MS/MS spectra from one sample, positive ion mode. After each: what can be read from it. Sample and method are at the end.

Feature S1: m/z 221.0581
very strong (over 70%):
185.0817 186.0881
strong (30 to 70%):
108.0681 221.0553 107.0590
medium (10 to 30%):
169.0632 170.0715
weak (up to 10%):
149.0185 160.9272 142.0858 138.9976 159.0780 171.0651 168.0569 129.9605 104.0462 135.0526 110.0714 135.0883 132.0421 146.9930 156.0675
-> C10H10ClN4+; most likely C10H9ClN4 as [M+H]+. No structure assigned. Observed at 0.6 min.
Ranked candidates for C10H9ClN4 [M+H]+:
- 4-N-(6-chloropyridazin-3-yl)benzene-1,4-diamine, Nc1ccc(Nc2ccc(Cl)nn2)cc1 0.22
- none of these 0.78
Fragment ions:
- 107.0590: C6H7N2+
- 170.0715: C10H8N3+ loss of H2ClN
- 171.0651: C9H7N4+ loss of CH3Cl
- 185.0817: C10H9N4+ loss of HCl
- 221.0553: precursor

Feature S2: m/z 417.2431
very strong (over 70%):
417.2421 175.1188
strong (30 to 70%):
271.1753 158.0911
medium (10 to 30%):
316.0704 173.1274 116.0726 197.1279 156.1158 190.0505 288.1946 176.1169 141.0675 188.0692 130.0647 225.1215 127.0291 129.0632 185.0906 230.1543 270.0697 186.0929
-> C17H33N6O6+; most likely C17H32N6O6 as [M+H]+. No structure assigned. Class: Polypeptides. A better scan would help confirm this. Observed at 0.7 min.
Fragment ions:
- 130.0647: C9H8N+
- 158.0911: C6H12N3O2+
- 173.1274: C8H17N2O2+
- 175.1188: C6H15N4O2+
- 176.1169: C10H14N3+
- 185.0906: C8H13N2O3+
- 188.0692: C11H10NO2+
- 190.0505: C10H8NO3+
- 197.1279: C10H17N2O2+
- 225.1215: C11H17N2O3+
- 271.1753: C12H23N4O3+
- 417.2421: precursor

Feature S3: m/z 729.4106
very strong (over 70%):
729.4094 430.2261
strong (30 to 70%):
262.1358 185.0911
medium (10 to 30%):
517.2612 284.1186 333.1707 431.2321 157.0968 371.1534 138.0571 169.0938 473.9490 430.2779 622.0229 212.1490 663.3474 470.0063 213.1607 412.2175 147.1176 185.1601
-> C32H57N8O11+; most likely C32H56N8O11 as [M+H]+. No structure assigned. A better scan would help confirm this. Observed at 0.8 min.
Ranked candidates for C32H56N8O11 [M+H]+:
- CC(C)CC(NC(=O)C(N)C(C)C)C(=O)NC(CO)C(=O)N1CCCC1C(=O)NC(C)C(=O)NC(CC(=O)O)C(=O)NC(CCCCN)C(=O)O 0.30
- none of these 0.70
Fragment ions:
- 157.0968: C7H13N2O2+
- 185.0911: C8H13N2O3+
- 212.1490: C9H18N5O+
- 213.1607: C11H21N2O2+
- 663.3474: C30H47N8O9+ loss of C2H10O2
- 729.4094: precursor

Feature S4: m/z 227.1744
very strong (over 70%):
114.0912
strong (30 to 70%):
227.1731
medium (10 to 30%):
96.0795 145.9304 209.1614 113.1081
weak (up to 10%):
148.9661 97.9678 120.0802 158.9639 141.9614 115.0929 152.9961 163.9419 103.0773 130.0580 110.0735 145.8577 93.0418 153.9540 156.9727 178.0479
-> Best ion formula, uncertain: C12H23N2O2+. Observed at 0.9 min.
Fragment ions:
- 96.0795: C6H10N+
- 113.1081: C6H13N2+
- 114.0912: C6H12NO+
- 227.1731: precursor

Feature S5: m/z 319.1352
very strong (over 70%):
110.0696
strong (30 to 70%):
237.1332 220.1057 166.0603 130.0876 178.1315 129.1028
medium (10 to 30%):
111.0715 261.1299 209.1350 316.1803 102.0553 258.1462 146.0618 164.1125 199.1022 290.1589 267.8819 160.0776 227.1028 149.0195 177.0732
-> By mass alone: 102.0553 C4H8NO2+. No confident formula. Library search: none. Observed at 1.4 min.

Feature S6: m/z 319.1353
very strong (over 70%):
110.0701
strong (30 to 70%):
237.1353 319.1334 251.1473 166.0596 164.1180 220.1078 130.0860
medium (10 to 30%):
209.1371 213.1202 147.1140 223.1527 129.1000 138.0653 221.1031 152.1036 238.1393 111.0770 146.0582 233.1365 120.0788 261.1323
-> Losses from the precursor: C3H2O3 to 233.1365. No confident formula. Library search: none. Observed at 1.6 min.

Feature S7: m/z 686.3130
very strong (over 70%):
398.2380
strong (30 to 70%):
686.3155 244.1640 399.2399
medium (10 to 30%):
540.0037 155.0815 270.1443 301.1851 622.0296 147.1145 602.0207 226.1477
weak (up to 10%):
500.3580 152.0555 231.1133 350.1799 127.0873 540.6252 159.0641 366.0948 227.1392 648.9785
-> C29H48N7O10S+; most likely C29H47N7O10S as [M+H]+. No structure assigned. A better scan would help confirm this. Observed at 2.1 min.
Ranked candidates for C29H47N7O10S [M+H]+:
- CSCCC(NC(C)=O)C(=O)NC(CC(=O)O)C(=O)N1CCCC1C(=O)NCC(=O)N1CCCC1C(=O)NC(CCCCN)C(=O)O (in silico) 0.17
- none of these 0.83
Fragment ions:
- 127.0873: C6H11N2O+
- 155.0815: C7H11N2O2+
- 159.0641: C7H11O4+
- 227.1392: C11H19N2O3+
- 244.1640: C11H22N3O3+
- 301.1851: C13H25N4O4+
- 500.3580: C28H46N5O3+
- 686.3155: precursor

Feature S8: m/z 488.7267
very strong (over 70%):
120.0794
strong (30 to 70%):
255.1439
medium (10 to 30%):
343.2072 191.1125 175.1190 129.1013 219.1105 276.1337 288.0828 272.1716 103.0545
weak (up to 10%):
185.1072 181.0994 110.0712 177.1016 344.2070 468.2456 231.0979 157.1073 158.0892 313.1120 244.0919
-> By mass alone: 103.0545 C8H7+. No confident formula. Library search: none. Observed at 2.5 min.

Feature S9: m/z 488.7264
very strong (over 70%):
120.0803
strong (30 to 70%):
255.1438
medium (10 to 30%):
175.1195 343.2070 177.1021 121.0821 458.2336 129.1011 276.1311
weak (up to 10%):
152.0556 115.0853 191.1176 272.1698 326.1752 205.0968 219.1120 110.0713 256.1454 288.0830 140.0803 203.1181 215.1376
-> By mass alone: 115.0853 C5H11N2O+. No confident formula. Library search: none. Observed at 2.5 min.

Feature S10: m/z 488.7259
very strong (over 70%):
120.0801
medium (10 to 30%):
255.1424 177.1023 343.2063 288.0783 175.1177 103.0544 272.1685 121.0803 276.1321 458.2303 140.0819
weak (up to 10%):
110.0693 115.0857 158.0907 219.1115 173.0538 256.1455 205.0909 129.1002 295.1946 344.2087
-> By mass alone: 173.0538 C6H9N2O4+, 115.0857 C5H11N2O+, 103.0544 C8H7+. No confident formula. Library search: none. Observed at 2.6 min.

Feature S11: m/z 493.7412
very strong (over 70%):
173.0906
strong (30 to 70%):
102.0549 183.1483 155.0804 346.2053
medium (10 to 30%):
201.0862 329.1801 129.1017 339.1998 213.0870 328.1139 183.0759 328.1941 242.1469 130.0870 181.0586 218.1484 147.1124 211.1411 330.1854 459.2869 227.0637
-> By mass alone: 130.0870 C6H12NO2+, 102.0549 C4H8NO2+. No confident formula. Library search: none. Observed at 2.6 min.

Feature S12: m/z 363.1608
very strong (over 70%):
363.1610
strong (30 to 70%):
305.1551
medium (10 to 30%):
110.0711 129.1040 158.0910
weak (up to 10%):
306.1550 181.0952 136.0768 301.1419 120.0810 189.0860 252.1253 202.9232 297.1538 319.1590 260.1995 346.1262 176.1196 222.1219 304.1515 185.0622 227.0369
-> No confident formula. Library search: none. Observed at 2.6 min.

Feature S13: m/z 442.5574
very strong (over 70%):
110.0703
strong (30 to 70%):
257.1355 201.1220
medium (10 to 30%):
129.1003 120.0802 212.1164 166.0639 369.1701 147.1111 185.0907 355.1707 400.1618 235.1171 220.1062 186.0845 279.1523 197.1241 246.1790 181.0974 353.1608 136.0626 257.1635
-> By mass alone: 147.1111 C6H15N2O2+. No confident formula. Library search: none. Observed at 2.8 min.

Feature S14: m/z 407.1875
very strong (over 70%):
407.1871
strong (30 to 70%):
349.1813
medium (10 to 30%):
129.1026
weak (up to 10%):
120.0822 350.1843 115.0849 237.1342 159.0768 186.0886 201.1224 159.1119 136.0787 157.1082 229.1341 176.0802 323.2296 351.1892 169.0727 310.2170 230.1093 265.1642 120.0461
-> By mass alone: 115.0849 C5H11N2O+. No confident formula. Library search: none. Observed at 2.9 min.

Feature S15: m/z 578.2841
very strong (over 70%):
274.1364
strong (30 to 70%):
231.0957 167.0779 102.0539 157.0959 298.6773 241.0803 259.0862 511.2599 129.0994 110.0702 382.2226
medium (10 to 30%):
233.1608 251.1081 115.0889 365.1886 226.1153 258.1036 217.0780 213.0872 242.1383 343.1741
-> By mass alone: 102.0539 C4H8NO2+. No confident formula. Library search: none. Observed at 2.9 min.

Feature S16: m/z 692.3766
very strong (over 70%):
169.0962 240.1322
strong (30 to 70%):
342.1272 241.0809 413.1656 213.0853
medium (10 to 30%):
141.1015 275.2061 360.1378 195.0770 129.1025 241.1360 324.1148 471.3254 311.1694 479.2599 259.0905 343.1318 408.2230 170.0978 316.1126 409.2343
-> No confident formula. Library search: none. Observed at 2.9 min.

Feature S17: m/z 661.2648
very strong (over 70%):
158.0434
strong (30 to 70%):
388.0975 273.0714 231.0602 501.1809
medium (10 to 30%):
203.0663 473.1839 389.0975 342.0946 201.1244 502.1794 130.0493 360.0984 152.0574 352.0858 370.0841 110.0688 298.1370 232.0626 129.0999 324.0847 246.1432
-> Best ion formula, uncertain: C26H41N6O14+. Observed at 3.0 min.
Fragment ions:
- 130.0493: C5H8NO3+
- 158.0434: C6H8NO4+
- 246.1432: C10H20N3O4+
- 388.0975: C14H18N3O10+

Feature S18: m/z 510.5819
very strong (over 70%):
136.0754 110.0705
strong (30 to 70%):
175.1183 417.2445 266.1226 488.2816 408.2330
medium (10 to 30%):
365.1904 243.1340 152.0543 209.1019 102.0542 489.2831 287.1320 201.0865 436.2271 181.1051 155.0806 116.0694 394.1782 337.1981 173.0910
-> By mass alone: 116.0694 C5H10NO2+, 102.0542 C4H8NO2+. No confident formula. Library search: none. Observed at 3.0 min.

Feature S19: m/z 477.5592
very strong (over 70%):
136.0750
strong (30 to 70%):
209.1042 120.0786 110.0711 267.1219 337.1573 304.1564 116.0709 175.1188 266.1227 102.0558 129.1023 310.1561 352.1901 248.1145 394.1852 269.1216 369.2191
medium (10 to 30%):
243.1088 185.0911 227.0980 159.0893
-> By mass alone: 116.0709 C5H10NO2+, 102.0558 C4H8NO2+. No confident formula. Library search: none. Observed at 3.0 min.

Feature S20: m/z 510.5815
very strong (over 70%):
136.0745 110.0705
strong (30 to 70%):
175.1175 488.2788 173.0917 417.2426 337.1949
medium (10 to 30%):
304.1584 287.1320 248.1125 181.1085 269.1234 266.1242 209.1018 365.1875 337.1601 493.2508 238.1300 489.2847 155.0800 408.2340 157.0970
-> No confident formula. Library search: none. Observed at 3.1 min.

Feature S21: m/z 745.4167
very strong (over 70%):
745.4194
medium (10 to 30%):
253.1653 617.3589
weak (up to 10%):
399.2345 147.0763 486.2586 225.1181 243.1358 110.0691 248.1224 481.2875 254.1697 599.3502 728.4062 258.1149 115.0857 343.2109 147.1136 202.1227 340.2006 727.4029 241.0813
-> Losses from the precursor: H2O to 727.4029. By mass alone: 115.0857 C5H11N2O+. No confident formula. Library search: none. Observed at 3.1 min.

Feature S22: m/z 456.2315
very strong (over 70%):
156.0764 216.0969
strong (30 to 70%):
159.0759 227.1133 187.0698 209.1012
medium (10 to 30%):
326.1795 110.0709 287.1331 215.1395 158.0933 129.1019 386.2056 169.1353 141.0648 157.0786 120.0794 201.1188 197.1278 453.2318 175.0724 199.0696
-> Candidate ion formulas, none certain: C21H34N3O8+, score 0.10. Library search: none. Observed at 3.1 min.

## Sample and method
Organism or sample type: Homo sapiens
MS platform: maXis
Study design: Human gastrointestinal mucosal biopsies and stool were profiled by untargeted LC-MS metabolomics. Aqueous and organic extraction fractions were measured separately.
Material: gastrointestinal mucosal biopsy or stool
Method: aqueous extract, maXis
Study: Human dataset
